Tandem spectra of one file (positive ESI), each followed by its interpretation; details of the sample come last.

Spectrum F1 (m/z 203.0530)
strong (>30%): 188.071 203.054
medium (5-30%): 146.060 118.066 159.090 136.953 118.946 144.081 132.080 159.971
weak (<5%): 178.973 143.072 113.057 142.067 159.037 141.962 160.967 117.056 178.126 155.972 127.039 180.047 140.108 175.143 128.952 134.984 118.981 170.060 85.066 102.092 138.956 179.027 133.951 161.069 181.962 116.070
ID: Likely calcium adduct ion: CaC6H15N2OS+. Retention time: 38 s.

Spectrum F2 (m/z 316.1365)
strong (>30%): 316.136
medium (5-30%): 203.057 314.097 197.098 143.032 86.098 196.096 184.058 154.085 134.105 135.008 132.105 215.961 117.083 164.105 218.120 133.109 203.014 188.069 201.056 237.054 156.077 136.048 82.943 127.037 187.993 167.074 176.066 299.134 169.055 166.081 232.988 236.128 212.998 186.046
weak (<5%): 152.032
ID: Ion formula C12H23NNaO7+; adduct and structure open. This ion alone may not settle the call. Retention time: 31 s.

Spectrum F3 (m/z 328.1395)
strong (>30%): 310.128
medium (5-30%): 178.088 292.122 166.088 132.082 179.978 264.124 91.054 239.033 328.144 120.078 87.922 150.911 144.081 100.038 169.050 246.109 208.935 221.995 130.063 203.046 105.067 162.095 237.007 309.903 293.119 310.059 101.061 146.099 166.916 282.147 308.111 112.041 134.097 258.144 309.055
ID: Likely formula C15H21NO7 ([M+H]+, ion C15H22NO7+). Retention time: 53 s.
Peak assignments: 310.128 = C15H20NO6+ (loss of H2O); 264.124 = C14H18NO4+ (loss of CH2O2 + H2O); 169.050 = C8H9O4+ (loss of C7H13NO3); 144.081 = C10H10N+ (loss of C5H12O7); 134.097 = C9H12N+ (loss of C6H10O7); 132.082 = C9H10N+ (loss of C6H12O7); 100.038 = C4H6NO2+; 91.054 = C7H7+

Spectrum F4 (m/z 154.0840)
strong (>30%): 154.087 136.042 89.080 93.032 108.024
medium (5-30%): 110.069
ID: Best ion formula, uncertain: C6H13NNaO2+. This scan alone may not settle the call. Retention time: 34 s.

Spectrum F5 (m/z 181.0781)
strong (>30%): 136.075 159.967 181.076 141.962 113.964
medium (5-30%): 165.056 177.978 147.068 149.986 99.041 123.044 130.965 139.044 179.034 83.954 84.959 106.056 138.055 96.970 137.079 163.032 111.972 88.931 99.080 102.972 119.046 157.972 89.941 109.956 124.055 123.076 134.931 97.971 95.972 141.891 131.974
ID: No confident match or formula. Retention time: 47 s.

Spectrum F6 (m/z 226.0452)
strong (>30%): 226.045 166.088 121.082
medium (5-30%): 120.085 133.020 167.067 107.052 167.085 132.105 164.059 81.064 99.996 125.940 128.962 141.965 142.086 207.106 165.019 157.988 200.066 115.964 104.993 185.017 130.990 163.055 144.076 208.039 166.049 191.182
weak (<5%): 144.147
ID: Unassigned. Retention time: 36 s.

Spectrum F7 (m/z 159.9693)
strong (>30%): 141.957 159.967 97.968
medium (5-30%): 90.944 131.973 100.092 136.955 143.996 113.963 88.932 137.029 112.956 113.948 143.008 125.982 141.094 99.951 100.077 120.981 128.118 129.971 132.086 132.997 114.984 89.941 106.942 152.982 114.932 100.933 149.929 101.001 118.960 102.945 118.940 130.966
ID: Likely inorganic or metal-containing ion. Retention time: 59 s.

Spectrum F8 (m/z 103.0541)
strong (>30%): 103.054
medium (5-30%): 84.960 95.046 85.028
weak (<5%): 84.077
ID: Best ion formula, uncertain: C8H7+. This scan alone may not settle the call. Retention time: 49 s.

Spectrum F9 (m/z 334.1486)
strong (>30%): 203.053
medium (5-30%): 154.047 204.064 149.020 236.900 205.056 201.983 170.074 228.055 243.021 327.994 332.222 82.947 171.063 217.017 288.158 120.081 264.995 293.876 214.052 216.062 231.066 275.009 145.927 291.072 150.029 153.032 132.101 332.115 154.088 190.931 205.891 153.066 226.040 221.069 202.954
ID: Best ion formula, uncertain: C18H24NO3S+. This scan alone may not settle the call. Retention time: 32 s.
Peak assignments: 214.052 = C9H12NO3S+ (loss of C9H12); 203.053 = C12H11OS+ (loss of C6H13NO2); 132.101 = C6H14NO2+; 120.081 = C8H10N+

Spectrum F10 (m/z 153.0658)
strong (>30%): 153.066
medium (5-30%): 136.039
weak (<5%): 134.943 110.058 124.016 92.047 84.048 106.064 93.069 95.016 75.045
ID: Likely formula C7H8N2O2 ([M+H]+, ion C7H9N2O2+). Retention time: 58 s.

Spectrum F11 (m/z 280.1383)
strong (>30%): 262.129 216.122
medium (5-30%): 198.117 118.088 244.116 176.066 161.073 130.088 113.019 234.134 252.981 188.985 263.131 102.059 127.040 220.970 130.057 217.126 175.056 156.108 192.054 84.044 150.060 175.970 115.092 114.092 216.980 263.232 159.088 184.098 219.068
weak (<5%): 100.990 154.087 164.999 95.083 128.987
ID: Best ion formula, uncertain: C11H22NO7+. This scan alone may not settle the call. Retention time: 29 s.

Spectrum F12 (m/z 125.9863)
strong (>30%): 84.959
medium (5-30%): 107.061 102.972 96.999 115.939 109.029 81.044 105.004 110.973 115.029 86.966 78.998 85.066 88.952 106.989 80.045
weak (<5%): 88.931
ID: Likely inorganic or metal-containing ion. This scan alone may not settle the call. Retention time: 44 s.

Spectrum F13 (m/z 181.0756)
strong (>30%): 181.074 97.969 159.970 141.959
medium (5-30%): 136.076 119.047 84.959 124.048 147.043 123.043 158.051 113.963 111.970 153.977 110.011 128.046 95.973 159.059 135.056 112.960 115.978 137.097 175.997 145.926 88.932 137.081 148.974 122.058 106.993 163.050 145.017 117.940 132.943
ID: Unassigned. Retention time: 49 s.

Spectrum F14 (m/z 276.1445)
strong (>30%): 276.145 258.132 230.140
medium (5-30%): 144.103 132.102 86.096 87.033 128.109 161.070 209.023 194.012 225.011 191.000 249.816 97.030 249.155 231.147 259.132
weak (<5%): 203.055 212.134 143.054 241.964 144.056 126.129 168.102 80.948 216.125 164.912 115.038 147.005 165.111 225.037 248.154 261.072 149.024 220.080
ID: Best ion formula, uncertain: C12H22NO6+. Retention time: 45 s.

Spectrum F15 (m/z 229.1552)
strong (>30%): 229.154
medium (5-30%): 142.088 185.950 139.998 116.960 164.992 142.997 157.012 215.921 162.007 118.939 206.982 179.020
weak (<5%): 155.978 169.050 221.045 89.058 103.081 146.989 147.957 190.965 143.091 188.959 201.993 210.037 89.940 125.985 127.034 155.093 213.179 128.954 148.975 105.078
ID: Best ion formula, uncertain: C11H21N2O3+. This scan alone may not settle the call. Retention time: 46 s.

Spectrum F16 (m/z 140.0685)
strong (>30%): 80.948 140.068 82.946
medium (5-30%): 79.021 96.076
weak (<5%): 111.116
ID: Best ion formula, uncertain: C5H11NNaO2+. This ion alone may not settle the call. Much of the strong signal is not assigned to this ion. Retention time: 18 s.

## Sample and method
Organism or sample type: Homo sapiens
Instrument: maXis 4G
Preparation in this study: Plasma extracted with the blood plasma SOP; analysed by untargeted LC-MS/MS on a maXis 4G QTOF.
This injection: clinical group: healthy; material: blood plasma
Study: Nobel twin study blood plasma
